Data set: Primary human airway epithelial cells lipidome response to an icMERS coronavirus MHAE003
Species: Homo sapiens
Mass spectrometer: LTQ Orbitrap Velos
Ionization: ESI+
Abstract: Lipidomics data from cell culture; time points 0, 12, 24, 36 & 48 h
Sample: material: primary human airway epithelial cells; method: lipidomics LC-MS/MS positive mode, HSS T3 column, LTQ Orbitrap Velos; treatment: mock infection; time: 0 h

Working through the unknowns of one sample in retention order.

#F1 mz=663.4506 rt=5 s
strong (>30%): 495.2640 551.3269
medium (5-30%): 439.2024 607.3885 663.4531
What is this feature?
[M+H]+ of C42H63O4P, probably Tris(2,4-di-tert-butylphenyl)phosphate, CC(C)(C)c1ccc(OP(=O)(Oc2ccc(C(C)(C)C)cc2C(C)(C)C)Oc2ccc(C(C)(C)C)cc2C(C)(C)C)c(C(C)(C)C)c1.
Candidates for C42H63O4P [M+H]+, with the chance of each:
Tris(2,4-di-tert-butylphenyl)phosphate, CC(C)(C)c1ccc(OP(=O)(Oc2ccc(C(C)(C)C)cc2C(C)(C)C)Oc2ccc(C(C)(C)C)cc2C(C)(C)C)c(C(C)(C)C)c1: 0.80
tris(3,5-ditert-butylphenyl) phosphate, CC(C)(C)c1cc(OP(=O)(Oc2cc(C(C)(C)C)cc(C(C)(C)C)c2)Oc2cc(C(C)(C)C)cc(C(C)(C)C)c2)cc(C(C)(C)C)c1: 0.04
something else: 0.16
Peak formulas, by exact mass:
439.2024 C26H32O4P+
495.2640 C30H40O4P+ (C12H24 lost)
551.3269 C34H48O4P+ (C8H16 lost)
607.3885 C38H56O4P+ (C4H8 lost)
663.4531 C42H64O4P+ (precursor)

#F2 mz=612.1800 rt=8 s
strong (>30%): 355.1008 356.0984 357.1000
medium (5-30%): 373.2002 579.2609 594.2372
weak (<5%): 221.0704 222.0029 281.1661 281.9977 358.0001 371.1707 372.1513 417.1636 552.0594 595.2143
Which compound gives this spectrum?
Reads as siloxane background ion. A better scan would help confirm this.

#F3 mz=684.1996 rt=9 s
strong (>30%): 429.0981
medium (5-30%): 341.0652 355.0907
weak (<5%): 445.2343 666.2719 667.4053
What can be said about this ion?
Reads as siloxane background ion. A better scan would help confirm this.

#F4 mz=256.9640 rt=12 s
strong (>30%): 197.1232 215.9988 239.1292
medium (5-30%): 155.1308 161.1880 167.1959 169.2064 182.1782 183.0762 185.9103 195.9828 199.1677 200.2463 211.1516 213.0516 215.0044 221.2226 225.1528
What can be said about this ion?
Reads as inorganic or metal-containing ion. A better scan would help confirm this.

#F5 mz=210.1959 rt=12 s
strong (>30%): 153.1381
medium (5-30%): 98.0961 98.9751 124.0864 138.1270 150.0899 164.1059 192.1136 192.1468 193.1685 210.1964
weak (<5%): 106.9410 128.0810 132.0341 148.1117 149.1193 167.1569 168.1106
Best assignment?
Likely formula C12H23N3 ([M+H]+, ion C12H24N3+). A better scan would help confirm this.
Peak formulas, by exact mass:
98.0961 C6H12N+ (C6H12N2 lost)
124.0864 C6H10N3+ (C6H14 lost)
138.1270 C9H16N+ (C3H8N2 lost)
153.1381 C9H17N2+ (C3H7N lost)
193.1685 C12H21N2+ (NH3 lost)
210.1964 C12H24N3+ (precursor)

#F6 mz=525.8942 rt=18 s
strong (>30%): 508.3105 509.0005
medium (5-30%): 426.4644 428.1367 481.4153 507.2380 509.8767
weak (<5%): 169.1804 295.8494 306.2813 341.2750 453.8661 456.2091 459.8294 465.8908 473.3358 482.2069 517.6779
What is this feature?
Reads as inorganic or metal-containing ion. A better scan would help confirm this.

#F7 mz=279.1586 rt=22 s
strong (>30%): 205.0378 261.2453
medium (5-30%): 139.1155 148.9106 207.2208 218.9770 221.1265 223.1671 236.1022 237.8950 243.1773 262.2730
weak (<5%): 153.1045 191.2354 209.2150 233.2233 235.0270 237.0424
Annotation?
Best ion formula, uncertain: C16H23O4+. A better scan would help confirm this. Much of the strong signal is not assigned to this ion.

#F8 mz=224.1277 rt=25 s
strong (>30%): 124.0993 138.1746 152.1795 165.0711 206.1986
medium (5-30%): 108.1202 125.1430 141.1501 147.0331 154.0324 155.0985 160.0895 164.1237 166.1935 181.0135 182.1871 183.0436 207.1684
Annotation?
Best ion formula, uncertain: C12H18NO3+. A better scan would help confirm this. Much of the strong signal is not assigned to this ion.

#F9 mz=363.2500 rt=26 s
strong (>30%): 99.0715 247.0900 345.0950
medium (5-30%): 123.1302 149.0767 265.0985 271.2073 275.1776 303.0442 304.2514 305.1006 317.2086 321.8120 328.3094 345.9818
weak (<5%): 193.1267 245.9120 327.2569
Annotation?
Best ion formula, uncertain: C20H36NaO4+. A better scan would help confirm this. Much of the strong signal is not assigned to this ion.

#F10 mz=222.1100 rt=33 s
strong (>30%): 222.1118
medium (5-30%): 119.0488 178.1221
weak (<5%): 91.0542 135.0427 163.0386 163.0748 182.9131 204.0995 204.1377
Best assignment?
Likely formula C12H15NO3 ([M+H]+, ion C12H16NO3+).
Peak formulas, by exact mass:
91.0542 C7H7+ (C5H9NO3 lost)
119.0488 C8H7O+ (C4H9NO2 lost)
163.0386 C9H7O3+ (C3H9N lost)
163.0748 C10H11O2+ (C2H5NO lost)
178.1221 C11H16NO+ (CO2 lost)
222.1118 C12H16NO3+ (precursor)

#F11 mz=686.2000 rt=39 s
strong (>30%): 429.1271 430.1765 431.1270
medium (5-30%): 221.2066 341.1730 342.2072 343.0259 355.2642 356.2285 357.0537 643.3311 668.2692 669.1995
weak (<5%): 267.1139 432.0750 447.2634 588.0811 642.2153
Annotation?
Reads as siloxane background ion. A better scan would help confirm this.

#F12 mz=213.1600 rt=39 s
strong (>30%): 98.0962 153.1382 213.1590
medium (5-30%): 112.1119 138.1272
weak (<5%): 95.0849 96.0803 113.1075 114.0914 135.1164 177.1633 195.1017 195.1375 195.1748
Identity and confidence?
Likely formula C11H20N2O2 ([M+H]+, ion C11H21N2O2+).
Peak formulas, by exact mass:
98.0962 C6H12N+ (C5H9NO2 lost)
112.1119 C7H14N+ (C4H7NO2 lost)
138.1272 C9H16N+ (C2H5NO2 lost)
153.1382 C9H17N2+ (C2H4O2 lost)
213.1590 C11H21N2O2+ (precursor)

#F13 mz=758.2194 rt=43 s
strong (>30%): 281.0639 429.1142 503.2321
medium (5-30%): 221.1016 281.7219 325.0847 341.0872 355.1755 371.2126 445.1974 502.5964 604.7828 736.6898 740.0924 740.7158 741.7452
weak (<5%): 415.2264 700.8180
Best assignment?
Reads as siloxane background ion. A better scan would help confirm this.

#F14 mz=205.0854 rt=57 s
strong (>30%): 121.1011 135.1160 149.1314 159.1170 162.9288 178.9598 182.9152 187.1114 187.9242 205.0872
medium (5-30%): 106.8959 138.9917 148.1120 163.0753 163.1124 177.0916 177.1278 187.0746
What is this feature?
Best ion formula, uncertain: C12H13O3+. Another ion of the same compound would help confirm this.

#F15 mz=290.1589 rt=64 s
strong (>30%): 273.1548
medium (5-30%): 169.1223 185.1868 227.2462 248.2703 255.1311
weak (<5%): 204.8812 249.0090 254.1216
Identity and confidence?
Composition C13H24NO6+; not identified further. A better scan would help confirm this.
Peak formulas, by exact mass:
169.1223 C10H17O2+ (C3H7NO4 lost)

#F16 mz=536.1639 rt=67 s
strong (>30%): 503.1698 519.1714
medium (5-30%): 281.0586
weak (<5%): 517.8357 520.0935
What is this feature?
Reads as siloxane background ion. A better scan would help confirm this.

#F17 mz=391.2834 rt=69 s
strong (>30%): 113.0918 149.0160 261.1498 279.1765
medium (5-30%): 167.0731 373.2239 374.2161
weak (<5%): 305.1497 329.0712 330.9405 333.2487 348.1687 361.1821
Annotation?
Best ion formula, uncertain: C24H39O4+. A better scan would help confirm this. Much of the strong signal is not assigned to this ion.

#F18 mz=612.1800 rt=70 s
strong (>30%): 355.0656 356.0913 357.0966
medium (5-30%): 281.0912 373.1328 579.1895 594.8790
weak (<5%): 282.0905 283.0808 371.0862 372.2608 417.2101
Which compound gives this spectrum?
Reads as siloxane background ion. A better scan would help confirm this.

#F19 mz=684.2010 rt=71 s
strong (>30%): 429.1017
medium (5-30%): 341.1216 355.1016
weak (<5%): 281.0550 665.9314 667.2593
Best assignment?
Reads as siloxane background ion. A better scan would help confirm this.

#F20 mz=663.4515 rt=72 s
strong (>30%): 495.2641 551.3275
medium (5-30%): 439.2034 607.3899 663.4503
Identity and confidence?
[M+H]+ of C42H63O4P, probably Tris(2,4-di-tert-butylphenyl)phosphate, CC(C)(C)c1ccc(OP(=O)(Oc2ccc(C(C)(C)C)cc2C(C)(C)C)Oc2ccc(C(C)(C)C)cc2C(C)(C)C)c(C(C)(C)C)c1. Class: Organic phosphoric acids and derivatives.
Candidates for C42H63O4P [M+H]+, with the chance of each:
Tris(2,4-di-tert-butylphenyl)phosphate, CC(C)(C)c1ccc(OP(=O)(Oc2ccc(C(C)(C)C)cc2C(C)(C)C)Oc2ccc(C(C)(C)C)cc2C(C)(C)C)c(C(C)(C)C)c1: 0.80
tris(3,5-ditert-butylphenyl) phosphate, CC(C)(C)c1cc(OP(=O)(Oc2cc(C(C)(C)C)cc(C(C)(C)C)c2)Oc2cc(C(C)(C)C)cc(C(C)(C)C)c2)cc(C(C)(C)C)c1: 0.04
something else: 0.16
Peak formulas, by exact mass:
439.2034 C26H32O4P+
495.2641 C30H40O4P+ (C12H24 lost)
551.3275 C34H48O4P+ (C8H16 lost)
607.3899 C38H56O4P+ (C4H8 lost)
663.4503 C42H64O4P+ (precursor)

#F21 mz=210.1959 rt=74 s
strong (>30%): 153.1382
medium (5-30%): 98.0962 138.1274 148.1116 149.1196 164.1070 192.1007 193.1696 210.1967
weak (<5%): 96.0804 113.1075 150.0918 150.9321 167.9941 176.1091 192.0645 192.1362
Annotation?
Likely formula C12H23N3 ([M+H]+, ion C12H24N3+).
Peak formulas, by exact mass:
98.0962 C6H12N+ (C6H12N2 lost)
138.1274 C9H16N+ (C3H8N2 lost)
153.1382 C9H17N2+ (C3H7N lost)
193.1696 C12H21N2+ (NH3 lost)
210.1967 C12H24N3+ (precursor)

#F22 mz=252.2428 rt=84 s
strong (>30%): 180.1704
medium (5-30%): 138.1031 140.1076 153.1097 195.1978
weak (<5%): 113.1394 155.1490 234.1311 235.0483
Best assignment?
Best ion formula, uncertain: C15H30N3+. A better scan would help confirm this. Much of the strong signal is not assigned to this ion.

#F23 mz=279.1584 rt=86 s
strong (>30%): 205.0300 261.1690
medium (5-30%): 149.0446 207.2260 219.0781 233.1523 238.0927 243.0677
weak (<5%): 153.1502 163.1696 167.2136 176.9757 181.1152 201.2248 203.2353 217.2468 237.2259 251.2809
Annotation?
Composition C16H23O4+; not identified further. A better scan would help confirm this. Much of the strong signal is not assigned to this ion.

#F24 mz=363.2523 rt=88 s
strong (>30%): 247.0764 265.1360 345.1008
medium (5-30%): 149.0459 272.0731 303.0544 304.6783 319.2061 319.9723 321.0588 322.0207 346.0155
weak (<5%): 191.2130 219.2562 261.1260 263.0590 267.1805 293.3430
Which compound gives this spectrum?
Best ion formula, uncertain: C22H35O4+. A better scan would help confirm this. Much of the strong signal is not assigned to this ion.

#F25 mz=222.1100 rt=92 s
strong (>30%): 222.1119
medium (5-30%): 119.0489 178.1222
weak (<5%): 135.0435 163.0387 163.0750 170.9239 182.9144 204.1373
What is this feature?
Likely formula C12H15NO3 ([M+H]+, ion C12H16NO3+).
Peak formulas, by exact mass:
119.0489 C8H7O+ (C4H9NO2 lost)
163.0387 C9H7O3+ (C3H9N lost)
163.0750 C10H11O2+ (C2H5NO lost)
178.1222 C11H16NO+ (CO2 lost)
222.1119 C12H16NO3+ (precursor)
